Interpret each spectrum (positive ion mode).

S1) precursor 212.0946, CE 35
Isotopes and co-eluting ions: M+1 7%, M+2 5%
58.0660 1 <C3H8N+>, 72.0814 2 <C4H10N+>, 90.0917 6 <C4H12NO+>, 123.0111 6 <C3H7O3S+ (loss of C4H11NO)>, 168.0688 3 <C5H14NO3S+ (loss of C2H4O)>, 212.0948 100 <precursor>
Call: Ion formula C7H18NO4S+; adduct and structure open. Class: Organic sulfonic acids and derivatives. RT = 2.7 min.
Candidates for C7H17NO4S [M+H]+, with the chance of each: 30% C[N+](C)(CCO)CCCS(=O)(=O)[O-] | 70% not listed

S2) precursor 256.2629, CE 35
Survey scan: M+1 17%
57.0706 2 <C4H9+>, 71.0861 2 <C5H11+>, 74.0607 2 <C3H8NO+>, 88.0761 9 <C4H10NO+>, 102.0916 6 <C5H12NO+>, 116.1071 3 <C6H14NO+>, 130.1226 1 <C7H16NO+>, 144.1381 1 <C8H18NO+>, 156.1387 1 <C9H18NO+>, 174.1492 3, 193.1335 8, 212.1280 1, 239.1387 4, 256.2631 100 <precursor>
Call: Likely Palmitamide, CCCCCCCCCCCCCCCC(N)=O or a close isomer (C16H33NO, [M+H]+). Class: Fatty Acyls. RT = 2.7 min.
Candidates for C16H33NO [M+H]+, with the chance of each: 88% Palmitamide, CCCCCCCCCCCCCCCC(N)=O | 12% not listed

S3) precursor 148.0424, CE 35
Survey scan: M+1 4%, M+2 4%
86.0603 100 <C4H8NO+ (loss of CH2OS)>, 94.0659 17, 94.9985 13, 122.0605 27, 123.9789 14, 145.8997 15
Call: Best ion formula, uncertain: C5H10NO2S+. RT = 2.9 min

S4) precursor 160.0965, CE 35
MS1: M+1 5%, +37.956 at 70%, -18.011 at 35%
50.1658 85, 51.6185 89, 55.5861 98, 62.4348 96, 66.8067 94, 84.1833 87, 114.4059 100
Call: Best ion formula, uncertain: C7H14NO3+. This scan alone may not settle the call. Much of the strong signal is not assigned to this ion. RT = 2.9 min

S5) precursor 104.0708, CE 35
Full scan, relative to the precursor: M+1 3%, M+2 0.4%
57.0342 11 <C3H5O+ (loss of CH5NO)>, 58.0657 2, 75.0446 5 <C3H7O2+ (loss of CH3N)>, 86.0605 100 <C4H8NO+ (loss of H2O)>, 86.0823 3, 87.0444 2, 104.0709 88 <precursor>
Call: Tentatively 3-aminoisobutanoic acid, CC(CN)C(=O)O or a related isomer (C4H9NO2, [M+H]+). RT = 2.9 min.
Candidates for C4H9NO2 [M+H]+, with the chance of each: 40% 3-aminoisobutanoic acid, CC(CN)C(=O)O | 60% not listed

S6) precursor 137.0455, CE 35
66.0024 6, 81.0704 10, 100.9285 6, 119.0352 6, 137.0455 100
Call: Best ion formula, uncertain: C5H5N4O+. RT = 3.1 min

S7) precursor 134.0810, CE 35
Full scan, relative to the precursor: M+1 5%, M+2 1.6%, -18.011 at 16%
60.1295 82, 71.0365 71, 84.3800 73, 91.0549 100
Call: Ion formula C5H12NO3+; adduct and structure open. This scan alone may not settle the call. Much of the strong signal is not assigned to this ion. RT = 3.1 min

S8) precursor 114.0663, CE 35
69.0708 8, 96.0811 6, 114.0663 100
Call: Ion formula C4H8N3O+; adduct and structure open. This scan alone may not settle the call. RT = 3.1 min

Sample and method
Species: Mus musculus
Instrument: Thermo Q Exactive Orbitrap
Genotype: Akita diabetic dam
Material: fetal brain
Treatment: 13C-glucose infusion of dam for 3 hours
Time: embryonic day 15
Health: diabetic pregnancy (hyperglycemic)
Run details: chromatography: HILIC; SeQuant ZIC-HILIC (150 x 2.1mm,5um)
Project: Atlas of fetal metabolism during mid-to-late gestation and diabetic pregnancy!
